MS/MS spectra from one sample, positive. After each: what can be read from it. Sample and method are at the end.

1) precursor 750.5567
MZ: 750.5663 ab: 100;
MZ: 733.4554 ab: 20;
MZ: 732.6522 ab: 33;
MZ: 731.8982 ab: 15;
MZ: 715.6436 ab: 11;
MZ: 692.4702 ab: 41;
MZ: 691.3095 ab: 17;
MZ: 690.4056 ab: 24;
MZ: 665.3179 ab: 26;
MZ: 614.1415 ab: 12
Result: No confident formula. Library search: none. RT 33.6 min.

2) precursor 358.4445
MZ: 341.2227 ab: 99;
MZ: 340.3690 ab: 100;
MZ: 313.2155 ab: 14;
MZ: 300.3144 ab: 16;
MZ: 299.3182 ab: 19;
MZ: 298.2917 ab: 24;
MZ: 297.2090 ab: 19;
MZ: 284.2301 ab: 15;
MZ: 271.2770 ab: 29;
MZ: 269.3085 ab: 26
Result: No confident formula. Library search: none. RT 10.6 min.

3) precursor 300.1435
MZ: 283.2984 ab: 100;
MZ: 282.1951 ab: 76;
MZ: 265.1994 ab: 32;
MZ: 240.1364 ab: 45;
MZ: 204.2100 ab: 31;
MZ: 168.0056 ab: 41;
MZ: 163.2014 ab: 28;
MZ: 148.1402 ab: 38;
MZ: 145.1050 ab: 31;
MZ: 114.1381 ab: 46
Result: No confident formula. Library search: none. RT 28.9 min.

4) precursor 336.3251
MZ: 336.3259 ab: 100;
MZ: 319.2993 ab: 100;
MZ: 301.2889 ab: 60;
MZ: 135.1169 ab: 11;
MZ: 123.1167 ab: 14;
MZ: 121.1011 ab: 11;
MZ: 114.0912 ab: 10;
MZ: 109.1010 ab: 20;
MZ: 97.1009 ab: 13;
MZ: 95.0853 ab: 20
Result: A weak lead: FA 22:2 amide, C22H41NO, [M+H]+. RT 7.7 min.
Peak assignments: 336.3259 C22H42NO+ precursor | 319.2993 C22H39O+ loss of NH3 | 301.2889 C22H37+ loss of H2O + NH3 | 135.1169 C10H15+ | 123.1167 C9H15+ | 121.1011 C9H13+ | 114.0912 C6H12NO+ | 109.1010 C8H13+ | 97.1009 C7H13+ | 95.0853 C7H11+

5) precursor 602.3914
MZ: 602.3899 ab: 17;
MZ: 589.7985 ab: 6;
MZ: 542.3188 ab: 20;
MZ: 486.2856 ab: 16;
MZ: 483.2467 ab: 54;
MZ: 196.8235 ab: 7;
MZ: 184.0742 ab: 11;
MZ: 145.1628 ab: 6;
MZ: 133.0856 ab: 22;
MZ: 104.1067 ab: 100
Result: Low-mass fragments fit 133.0856 C6H13O3+, 104.1067 C5H14NO+. No confident formula. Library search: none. RT 6.8 min.

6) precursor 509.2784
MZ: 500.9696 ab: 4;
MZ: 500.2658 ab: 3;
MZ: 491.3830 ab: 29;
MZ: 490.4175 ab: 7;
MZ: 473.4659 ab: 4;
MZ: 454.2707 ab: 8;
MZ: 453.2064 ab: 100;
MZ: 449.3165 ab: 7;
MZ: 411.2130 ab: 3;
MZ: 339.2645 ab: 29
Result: The ion is C29H43NaO4P+. Another ion of the same compound would help confirm this. RT 5.2 min.

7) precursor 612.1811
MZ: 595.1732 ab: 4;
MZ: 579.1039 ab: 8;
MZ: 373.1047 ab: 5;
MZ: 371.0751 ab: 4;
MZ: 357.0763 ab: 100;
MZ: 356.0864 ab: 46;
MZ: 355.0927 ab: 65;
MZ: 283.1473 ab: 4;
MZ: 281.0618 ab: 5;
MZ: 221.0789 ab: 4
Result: Candidate ion formulas, none certain: C29H30N3O12+, score 0.15. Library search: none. RT 20.2 min.

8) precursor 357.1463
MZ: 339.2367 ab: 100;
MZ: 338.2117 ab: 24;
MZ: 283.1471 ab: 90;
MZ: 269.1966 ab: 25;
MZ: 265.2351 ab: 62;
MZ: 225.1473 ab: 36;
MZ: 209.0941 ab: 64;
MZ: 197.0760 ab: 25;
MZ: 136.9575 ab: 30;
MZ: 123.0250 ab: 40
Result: Neutral losses: C2H2O3 to 283.1471. No confident formula. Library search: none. RT 33.7 min.

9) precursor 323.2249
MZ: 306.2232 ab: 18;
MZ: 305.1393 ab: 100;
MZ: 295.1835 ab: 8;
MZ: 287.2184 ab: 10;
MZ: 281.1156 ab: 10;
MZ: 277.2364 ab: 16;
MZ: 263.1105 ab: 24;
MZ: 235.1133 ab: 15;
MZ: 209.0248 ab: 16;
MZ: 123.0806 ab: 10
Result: Low-mass fragments fit 123.0806 C8H11O+. No confident formula. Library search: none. RT 10.9 min.

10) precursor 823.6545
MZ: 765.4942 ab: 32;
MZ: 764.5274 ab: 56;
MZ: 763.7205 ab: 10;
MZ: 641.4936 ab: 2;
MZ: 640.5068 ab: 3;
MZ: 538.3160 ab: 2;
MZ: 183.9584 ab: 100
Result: Tentative composition C46H91N2NaO6P+. The selected precursor is its M+2 isotope peak. RT 22.9 min.

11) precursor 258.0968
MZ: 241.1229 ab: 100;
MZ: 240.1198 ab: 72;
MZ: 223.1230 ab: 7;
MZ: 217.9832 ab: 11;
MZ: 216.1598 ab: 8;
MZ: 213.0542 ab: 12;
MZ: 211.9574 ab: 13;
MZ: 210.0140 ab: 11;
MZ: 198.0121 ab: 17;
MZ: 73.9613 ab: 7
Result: No confident formula. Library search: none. RT 31.5 min.

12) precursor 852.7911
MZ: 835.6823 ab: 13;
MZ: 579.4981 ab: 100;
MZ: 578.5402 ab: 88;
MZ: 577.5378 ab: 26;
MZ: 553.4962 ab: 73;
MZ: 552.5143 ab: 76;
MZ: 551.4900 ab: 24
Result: Tentative composition C53H104NO6+. The selected precursor is its M+2 isotope peak. RT 28.1 min.

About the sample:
Sample origin: Homo sapiens
Instrument: LTQ Velos ETD
Study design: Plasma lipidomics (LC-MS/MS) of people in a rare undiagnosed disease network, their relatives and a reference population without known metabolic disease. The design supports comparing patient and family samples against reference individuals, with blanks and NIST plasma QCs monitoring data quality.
Method: LC-MS/MS lipidomics positive mode
Material: blood plasma
Clinical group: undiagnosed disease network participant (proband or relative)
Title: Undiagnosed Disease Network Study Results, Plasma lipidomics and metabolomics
